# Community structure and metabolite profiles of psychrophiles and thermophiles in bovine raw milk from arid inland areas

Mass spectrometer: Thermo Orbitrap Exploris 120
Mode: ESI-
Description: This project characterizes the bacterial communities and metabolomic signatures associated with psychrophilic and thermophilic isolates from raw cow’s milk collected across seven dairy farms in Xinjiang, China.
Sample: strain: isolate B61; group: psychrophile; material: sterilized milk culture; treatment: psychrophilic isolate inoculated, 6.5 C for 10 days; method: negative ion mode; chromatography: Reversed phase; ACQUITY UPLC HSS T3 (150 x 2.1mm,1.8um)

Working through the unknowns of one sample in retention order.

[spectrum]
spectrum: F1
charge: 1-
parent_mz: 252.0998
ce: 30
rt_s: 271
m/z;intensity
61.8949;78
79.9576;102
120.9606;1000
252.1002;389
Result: C10H19O5S-; most likely C10H20O5S as [M-H]-. No structure assigned. What was isolated is the M+1 isotope of that ion. (p = 0.76)

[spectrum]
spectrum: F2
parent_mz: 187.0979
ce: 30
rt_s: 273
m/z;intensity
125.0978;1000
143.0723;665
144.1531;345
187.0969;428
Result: Main product ions: 143.0723 C7H11O3-, 125.0978 C8H13O-. C9H15O4-; most likely C9H16O4 as [M-H]-. No structure assigned. (p = 0.89) The spectrum may be mixed.
Possible structures for C9H16O4 [M-H]- (probability): Azelaic acid, O=C(O)CCCCCCCC(=O)O: 0.39; other: 0.61

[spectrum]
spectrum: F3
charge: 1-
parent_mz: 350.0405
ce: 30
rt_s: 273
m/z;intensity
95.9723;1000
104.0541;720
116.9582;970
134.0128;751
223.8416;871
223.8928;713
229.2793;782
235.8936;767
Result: Reads as inorganic or metal-containing ion. (p = 0.65)

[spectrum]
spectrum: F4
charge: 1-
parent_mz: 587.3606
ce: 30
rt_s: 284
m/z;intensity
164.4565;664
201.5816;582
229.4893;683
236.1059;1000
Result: Tentative composition C34H51O8-. Another ion of the same compound would help confirm this. Much of the strong signal is not assigned to this ion.

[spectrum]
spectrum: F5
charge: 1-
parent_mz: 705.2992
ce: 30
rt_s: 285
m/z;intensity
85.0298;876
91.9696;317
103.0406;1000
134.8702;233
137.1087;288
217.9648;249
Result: No confident formula. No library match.

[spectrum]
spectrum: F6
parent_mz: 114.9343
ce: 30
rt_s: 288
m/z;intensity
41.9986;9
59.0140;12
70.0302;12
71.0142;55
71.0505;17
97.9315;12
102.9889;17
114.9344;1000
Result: No confident formula. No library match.

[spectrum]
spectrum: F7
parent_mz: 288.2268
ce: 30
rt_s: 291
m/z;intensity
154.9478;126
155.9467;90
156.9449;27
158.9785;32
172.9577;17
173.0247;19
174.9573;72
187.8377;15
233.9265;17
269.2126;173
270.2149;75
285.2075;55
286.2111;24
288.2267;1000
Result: Ion formula C16H31O4-; adduct and structure open. What was isolated is the M+1 isotope of that ion.

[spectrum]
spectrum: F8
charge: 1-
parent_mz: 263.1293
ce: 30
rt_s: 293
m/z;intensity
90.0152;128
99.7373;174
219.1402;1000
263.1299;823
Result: Precursor loses CO2 to 219.1402. Ion formula C15H19O4-; adduct and structure open. A better scan would help confirm this. (p = 0.92).
Possible structures for C15H20O4 [M-H]- (probability): Gamma-CEHC, Cc1c(O)cc2c(c1C)OC(C)(CCC(=O)O)CC2: 0.22; other: 0.78

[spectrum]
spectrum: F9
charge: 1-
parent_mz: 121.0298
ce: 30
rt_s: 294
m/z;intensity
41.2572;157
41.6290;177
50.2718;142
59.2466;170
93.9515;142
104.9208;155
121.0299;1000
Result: Ion formula C7H5O2-; adduct and structure open. Possibly formed in the source.

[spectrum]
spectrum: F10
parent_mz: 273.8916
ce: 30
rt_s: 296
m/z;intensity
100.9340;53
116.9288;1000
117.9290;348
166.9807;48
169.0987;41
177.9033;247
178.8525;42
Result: Reads as inorganic or metal-containing ion. (p = 0.80) The spectrum may be mixed.

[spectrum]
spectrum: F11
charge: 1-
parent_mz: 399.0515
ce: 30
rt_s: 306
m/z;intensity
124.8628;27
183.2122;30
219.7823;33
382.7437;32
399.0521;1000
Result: Reads as inorganic or metal-containing ion. (p = 0.65)

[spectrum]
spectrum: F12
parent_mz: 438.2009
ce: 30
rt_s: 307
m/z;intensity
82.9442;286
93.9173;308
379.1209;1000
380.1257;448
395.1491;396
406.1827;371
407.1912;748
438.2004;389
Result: C26H29O6-; most likely C26H30O6 as [M-H]-. No structure assigned. What was isolated is the M+1 isotope of that ion. (p = 0.85)

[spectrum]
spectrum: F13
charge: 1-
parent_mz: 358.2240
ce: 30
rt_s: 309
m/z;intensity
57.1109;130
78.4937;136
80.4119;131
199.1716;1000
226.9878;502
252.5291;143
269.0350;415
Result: Tentative composition C18H32NO6-. Much of the strong signal is not assigned to this ion.

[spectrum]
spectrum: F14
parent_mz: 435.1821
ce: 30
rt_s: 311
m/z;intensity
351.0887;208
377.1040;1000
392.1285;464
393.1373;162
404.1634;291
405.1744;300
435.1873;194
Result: Main product ions: 393.1373 C23H21O6-, 377.1040 C22H17O6-, 351.0887 C20H15O6-. C26H27O6-; most likely C26H28O6 as [M-H]-. No structure assigned. (p = 0.86)

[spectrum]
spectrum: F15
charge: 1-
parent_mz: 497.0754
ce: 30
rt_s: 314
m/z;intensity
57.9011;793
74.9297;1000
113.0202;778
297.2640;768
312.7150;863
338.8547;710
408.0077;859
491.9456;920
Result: Reads as inorganic or metal-containing ion. (p = 0.65)
